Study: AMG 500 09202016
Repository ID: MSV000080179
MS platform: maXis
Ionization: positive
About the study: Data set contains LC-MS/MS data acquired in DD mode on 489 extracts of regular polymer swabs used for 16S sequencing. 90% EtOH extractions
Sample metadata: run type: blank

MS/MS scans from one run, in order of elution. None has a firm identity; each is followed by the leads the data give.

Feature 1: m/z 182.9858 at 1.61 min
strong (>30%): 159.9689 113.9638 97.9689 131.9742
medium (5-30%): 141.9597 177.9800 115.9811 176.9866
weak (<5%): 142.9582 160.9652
Reads as inorganic or metal-containing ion. Confidence 0.80.

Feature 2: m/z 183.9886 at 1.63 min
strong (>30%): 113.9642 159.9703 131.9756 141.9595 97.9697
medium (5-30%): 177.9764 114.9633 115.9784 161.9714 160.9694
Reads as inorganic or metal-containing ion. Confidence 0.80.

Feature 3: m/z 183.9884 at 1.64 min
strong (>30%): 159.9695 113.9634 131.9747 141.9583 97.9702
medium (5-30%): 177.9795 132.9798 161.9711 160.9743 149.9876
Reads as inorganic or metal-containing ion. Confidence 0.80.

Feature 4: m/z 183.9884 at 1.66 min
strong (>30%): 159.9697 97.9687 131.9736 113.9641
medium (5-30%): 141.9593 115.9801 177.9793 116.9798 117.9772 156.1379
Reads as inorganic or metal-containing ion. Confidence 0.80.

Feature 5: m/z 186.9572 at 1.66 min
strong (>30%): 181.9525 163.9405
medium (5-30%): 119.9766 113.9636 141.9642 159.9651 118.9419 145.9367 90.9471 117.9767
Reads as inorganic or metal-containing ion. Confidence 0.80.

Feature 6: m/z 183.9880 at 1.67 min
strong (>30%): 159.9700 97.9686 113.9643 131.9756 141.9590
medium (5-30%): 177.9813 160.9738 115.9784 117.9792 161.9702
Reads as inorganic or metal-containing ion. Confidence 0.80.

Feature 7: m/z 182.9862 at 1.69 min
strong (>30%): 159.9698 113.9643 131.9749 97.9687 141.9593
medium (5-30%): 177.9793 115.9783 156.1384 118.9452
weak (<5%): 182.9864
Reads as inorganic or metal-containing ion. Confidence 0.80.

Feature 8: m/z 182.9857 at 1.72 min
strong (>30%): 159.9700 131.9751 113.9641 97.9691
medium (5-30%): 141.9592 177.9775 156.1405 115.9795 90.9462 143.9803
Reads as inorganic or metal-containing ion. Confidence 0.80.

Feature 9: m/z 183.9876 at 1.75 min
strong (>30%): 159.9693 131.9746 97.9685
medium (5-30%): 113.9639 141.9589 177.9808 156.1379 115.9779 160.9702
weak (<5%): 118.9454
Reads as inorganic or metal-containing ion. Confidence 0.80.

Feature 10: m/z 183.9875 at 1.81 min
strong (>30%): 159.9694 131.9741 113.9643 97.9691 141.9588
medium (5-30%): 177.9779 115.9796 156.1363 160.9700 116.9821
Reads as inorganic or metal-containing ion. Confidence 0.80.

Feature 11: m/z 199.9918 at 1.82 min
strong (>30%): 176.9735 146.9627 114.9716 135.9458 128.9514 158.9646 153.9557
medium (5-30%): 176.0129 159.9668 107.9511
Reads as inorganic or metal-containing ion. Confidence 0.80.

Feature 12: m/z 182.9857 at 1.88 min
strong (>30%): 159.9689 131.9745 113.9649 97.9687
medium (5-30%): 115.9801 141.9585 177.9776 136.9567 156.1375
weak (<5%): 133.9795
Reads as inorganic or metal-containing ion. Confidence 0.80.

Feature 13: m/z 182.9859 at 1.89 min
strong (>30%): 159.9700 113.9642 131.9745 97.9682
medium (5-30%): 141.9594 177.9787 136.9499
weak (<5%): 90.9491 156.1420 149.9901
Reads as inorganic or metal-containing ion. Confidence 0.80.

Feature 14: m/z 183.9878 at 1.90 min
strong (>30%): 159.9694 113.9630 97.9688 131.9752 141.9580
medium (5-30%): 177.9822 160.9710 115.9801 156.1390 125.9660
Reads as inorganic or metal-containing ion. Confidence 0.80.

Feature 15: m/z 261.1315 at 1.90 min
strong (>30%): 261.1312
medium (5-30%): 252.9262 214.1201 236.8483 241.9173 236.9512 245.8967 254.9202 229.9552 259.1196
The ion is C10H22NaO6+. This ion alone may not settle the call.

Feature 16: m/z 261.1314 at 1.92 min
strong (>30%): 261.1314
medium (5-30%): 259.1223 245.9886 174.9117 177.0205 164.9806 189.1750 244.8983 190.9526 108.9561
Tentative composition C10H22NaO6+. This ion alone may not settle the call.

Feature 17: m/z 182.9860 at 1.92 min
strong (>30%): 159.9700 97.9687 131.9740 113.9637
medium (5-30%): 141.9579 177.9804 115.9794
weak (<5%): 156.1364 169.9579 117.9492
Reads as inorganic or metal-containing ion. Confidence 0.80.

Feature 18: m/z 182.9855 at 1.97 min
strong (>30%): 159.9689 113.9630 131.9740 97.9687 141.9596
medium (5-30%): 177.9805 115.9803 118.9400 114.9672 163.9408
Reads as inorganic or metal-containing ion. Confidence 0.80.

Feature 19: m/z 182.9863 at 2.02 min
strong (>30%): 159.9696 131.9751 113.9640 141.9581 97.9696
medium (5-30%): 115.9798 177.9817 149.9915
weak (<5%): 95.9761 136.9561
Reads as inorganic or metal-containing ion. Confidence 0.80.

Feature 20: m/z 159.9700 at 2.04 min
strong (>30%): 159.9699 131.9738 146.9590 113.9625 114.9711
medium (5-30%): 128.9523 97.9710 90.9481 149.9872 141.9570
Reads as inorganic or metal-containing ion. Confidence 0.80.

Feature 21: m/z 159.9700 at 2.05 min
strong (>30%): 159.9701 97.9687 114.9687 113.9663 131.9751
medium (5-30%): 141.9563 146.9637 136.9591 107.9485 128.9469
Reads as inorganic or metal-containing ion. Confidence 0.80.

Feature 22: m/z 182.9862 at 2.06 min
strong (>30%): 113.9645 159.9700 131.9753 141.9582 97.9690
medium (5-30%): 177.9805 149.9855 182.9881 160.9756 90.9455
Reads as inorganic or metal-containing ion. Confidence 0.80.

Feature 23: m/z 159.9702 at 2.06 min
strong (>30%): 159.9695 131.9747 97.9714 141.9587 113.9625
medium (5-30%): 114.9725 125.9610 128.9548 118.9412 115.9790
Reads as inorganic or metal-containing ion. Confidence 0.80.

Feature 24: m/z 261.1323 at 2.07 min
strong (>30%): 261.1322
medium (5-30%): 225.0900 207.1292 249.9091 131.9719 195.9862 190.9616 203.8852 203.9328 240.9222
Tentative composition C10H22NaO6+. This ion alone may not settle the call.

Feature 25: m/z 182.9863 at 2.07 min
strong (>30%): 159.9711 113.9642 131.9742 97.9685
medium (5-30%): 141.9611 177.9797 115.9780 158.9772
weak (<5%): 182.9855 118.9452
Reads as inorganic or metal-containing ion. Confidence 0.80.

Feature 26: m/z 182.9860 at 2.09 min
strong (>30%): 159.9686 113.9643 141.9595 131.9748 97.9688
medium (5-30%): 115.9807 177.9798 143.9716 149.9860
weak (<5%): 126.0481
Reads as inorganic or metal-containing ion. Confidence 0.80.

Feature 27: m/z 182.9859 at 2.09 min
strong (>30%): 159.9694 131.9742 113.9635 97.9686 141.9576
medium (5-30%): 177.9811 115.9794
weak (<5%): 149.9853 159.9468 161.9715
Reads as inorganic or metal-containing ion. Confidence 0.80.

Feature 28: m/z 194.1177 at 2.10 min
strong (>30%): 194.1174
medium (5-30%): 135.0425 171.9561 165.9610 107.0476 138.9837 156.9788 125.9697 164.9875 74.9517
The ion is C11H16NO2+. Much of the strong signal is not assigned to this ion.

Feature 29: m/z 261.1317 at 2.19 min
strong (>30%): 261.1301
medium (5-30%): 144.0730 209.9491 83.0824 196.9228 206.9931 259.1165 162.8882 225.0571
Tentative composition C10H22NaO6+. This ion alone may not settle the call.

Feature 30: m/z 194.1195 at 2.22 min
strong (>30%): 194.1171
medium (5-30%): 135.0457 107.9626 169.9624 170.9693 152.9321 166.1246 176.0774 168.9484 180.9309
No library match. No formula scored well. Precursor loses CO to 166.1246, C3H9N to 135.0457.
